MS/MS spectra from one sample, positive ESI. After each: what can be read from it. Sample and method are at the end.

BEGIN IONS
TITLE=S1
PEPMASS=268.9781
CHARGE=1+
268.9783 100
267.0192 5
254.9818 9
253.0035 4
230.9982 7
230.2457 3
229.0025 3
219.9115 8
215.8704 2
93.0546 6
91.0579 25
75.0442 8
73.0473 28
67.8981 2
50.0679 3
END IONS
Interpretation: Reads as metal adduct ion. Estimated probability 0.97. tR 972 s.

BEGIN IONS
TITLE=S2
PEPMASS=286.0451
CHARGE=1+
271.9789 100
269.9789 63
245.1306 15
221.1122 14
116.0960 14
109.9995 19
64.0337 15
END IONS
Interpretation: Reads as inorganic or metal-containing ion. Estimated probability 0.80. tR 972 s.

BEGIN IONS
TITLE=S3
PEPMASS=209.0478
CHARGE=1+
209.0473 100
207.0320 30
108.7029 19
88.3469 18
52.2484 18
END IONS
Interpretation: Reads as siloxane background ion. This scan alone may not settle the call. Estimated probability 0.93. tR 974 s.

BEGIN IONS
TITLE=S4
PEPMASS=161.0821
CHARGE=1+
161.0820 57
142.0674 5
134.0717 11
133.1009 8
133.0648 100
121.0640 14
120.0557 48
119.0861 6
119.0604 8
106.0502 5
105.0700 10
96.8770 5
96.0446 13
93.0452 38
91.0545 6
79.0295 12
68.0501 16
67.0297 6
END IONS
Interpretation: Composition C8H9N4+; not identified further. Estimated probability 1.00. tR 977 s.
Peak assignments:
67.0297 C3H3N2+ loss of C5H6N2
68.0501 C4H6N+ loss of C4H3N3
79.0295 C4H3N2+ loss of C4H6N2
93.0452 C5H5N2+ loss of C3H4N2
119.0604 C7H7N2+ loss of CH2N2
120.0557 C6H6N3+ loss of C2H3N
121.0640 C6H7N3+•
134.0717 C7H8N3+ loss of HCN
161.0820 C8H9N4+ precursor

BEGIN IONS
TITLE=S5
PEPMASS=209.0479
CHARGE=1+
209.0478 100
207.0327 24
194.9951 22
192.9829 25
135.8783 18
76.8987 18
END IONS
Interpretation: Reads as siloxane background ion. This scan alone may not settle the call. Estimated probability 0.93. tR 1001 s.

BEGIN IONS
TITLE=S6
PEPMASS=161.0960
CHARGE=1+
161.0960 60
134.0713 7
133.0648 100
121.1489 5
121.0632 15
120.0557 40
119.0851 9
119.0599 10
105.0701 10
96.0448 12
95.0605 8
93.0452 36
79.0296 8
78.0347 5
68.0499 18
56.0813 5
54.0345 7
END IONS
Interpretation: Best ion formula, uncertain: C11H13O+. tR 1006 s.

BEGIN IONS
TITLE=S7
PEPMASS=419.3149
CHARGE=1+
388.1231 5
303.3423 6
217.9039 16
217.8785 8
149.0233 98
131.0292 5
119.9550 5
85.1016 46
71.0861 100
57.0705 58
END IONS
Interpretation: Small ions: 149.0233 C8H5O3+, 85.1016 C6H13+, 71.0861 C5H11+. No confident formula. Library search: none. tR 1009 s.

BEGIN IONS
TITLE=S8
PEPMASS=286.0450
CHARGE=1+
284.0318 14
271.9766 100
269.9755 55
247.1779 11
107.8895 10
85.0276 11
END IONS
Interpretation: Reads as inorganic or metal-containing ion. Estimated probability 0.80. tR 1010 s.

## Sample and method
Mass spectrometer: Q Exactive HF
Study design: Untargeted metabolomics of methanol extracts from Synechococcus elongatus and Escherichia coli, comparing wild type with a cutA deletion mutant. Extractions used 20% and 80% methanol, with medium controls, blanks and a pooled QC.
Run type: blank
Project: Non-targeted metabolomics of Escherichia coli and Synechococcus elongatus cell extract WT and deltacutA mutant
